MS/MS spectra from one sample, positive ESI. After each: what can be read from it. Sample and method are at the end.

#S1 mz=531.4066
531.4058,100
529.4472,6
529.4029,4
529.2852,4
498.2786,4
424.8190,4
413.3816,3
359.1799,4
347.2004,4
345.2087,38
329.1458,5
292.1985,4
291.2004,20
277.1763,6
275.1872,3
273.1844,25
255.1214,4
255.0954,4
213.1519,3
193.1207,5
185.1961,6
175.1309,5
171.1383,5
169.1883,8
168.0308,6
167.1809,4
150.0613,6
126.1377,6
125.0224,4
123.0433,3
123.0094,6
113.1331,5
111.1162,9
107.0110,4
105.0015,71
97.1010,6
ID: Likely CCCCCCCCCCCCOC(=O)CCSCCC(=O)OCCCCCCC(O)CCCCC or a close isomer (C30H58O5S, [M+H]+). Class: Carboxylic acids and derivatives. Retention 534 s.
Structure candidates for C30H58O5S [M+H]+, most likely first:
  CCCCCCCCCCCCOC(=O)CCSCCC(=O)OCCCCCCC(O)CCCCC, p=0.31
  Didodecyl 3,3'-sulphinylbispropionate, CCCCCCCCCCCCOC(=O)CC[S+]([O-])CCC(=O)OCCCCCCCCCCCC, p=0.17
  other, p=0.52
Assigned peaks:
  97.1010 C7H13+
  105.0015 C3H5O2S+
  111.1162 C8H15+
  113.1331 C8H17+
  123.0433 C7H7O2+
  125.0224 C6H5O3+
  171.1383 C10H19O2+
  193.1207 C12H17O2+
  273.1844 C18H25O2+
  291.2004 C15H31O3S+
  345.2087 C18H33O4S+
  413.3816 C26H53OS+
  531.4058 C30H59O5S+ precursor

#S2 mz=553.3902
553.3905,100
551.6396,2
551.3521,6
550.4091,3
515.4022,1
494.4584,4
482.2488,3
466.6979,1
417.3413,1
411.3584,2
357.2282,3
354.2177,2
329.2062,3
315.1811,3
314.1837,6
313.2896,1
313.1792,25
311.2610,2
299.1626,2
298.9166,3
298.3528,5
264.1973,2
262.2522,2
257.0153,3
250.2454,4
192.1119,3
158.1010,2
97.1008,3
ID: Tentative composition C33H54NaO5+. A better scan would help confirm this. Retention 535 s.

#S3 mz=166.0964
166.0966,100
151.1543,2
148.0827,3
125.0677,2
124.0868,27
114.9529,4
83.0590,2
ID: Precursor loses C2H2O to 124.0868. Tentative formulas, best first: C8H12N3O+ (40% of fragment height). Retention 542 s.

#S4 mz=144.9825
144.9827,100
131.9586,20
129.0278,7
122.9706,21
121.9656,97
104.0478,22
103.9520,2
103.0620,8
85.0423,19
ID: Likely inorganic or metal-containing ion. Retention 545 s.

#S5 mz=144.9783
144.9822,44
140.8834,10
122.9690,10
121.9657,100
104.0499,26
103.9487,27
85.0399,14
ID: Likely inorganic or metal-containing ion. Retention 559 s.

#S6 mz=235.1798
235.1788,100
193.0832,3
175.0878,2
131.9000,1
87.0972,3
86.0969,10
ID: C14H23N2O+; most likely C14H22N2O as [M+H]+. No structure assigned. Retention 564 s.
Assigned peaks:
  86.0969 C5H12N+
  235.1788 C14H23N2O+ precursor

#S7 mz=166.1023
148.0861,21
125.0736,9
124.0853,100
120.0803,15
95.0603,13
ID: No annotation. Retention 581 s.

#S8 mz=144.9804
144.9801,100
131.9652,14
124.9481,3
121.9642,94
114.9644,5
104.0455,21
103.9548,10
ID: Tentative composition C2H7ClO3P+. A better scan would help confirm this. Some main peaks are unassigned, so the spectrum may be mixed. Retention 588 s.

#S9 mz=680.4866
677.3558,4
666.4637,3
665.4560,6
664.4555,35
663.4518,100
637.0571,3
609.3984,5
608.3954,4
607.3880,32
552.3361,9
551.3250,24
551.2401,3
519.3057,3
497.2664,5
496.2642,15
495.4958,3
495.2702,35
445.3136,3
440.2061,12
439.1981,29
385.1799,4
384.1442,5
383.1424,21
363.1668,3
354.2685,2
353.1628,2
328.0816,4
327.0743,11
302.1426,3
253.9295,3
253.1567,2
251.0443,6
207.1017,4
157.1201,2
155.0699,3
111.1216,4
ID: Likely Tris(2,4-di-tert-butylphenyl)phosphate, CC(C)(C)c1ccc(OP(=O)(Oc2ccc(C(C)(C)C)cc2C(C)(C)C)Oc2ccc(C(C)(C)C)cc2C(C)(C)C)c(C(C)(C)C)c1 (C42H63O4P, [M+NH4]+). Class: Organic phosphoric acids and derivatives. Retention 590 s.
Structure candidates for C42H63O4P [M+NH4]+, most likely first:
  Tris(2,4-di-tert-butylphenyl)phosphate, CC(C)(C)c1ccc(OP(=O)(Oc2ccc(C(C)(C)C)cc2C(C)(C)C)Oc2ccc(C(C)(C)C)cc2C(C)(C)C)c(C(C)(C)C)c1, p=0.76
  other, p=0.24
Assigned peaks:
  383.1424 C22H24O4P+
  496.2642 C29H39NO4P+
  551.3250 C34H48O4P+
  607.3880 C38H56O4P+ loss of C4H11N
  663.4518 C42H64O4P+ loss of NH3

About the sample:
Sample origin: Homo sapiens
Acquired on: maXis
Preparation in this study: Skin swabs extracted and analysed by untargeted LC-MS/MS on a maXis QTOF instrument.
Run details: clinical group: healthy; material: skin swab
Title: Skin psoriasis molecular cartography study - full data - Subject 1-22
Tags: Skin, Psoriasis
